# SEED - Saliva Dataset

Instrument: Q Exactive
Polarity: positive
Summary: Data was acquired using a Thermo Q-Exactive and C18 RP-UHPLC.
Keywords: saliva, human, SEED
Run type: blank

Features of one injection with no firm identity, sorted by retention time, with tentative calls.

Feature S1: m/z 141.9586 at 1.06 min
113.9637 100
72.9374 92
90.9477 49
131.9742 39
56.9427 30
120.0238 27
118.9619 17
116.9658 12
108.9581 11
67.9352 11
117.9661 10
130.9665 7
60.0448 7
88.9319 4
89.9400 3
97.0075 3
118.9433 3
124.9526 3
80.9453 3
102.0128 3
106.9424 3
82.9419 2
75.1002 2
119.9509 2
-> Likely inorganic or metal-containing ion.

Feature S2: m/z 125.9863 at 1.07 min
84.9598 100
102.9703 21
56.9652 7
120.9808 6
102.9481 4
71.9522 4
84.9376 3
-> Likely calcium adduct ion: CaC3H4NO2+.

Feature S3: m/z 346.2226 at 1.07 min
102.0914 100 C5H12NO+
346.2218 32 C17H32NO6+ (precursor)
123.1171 29 C9H15+
281.3004 7
80.9477 7
50.0328 5
-> Ion formula probably C17H32NO6+.
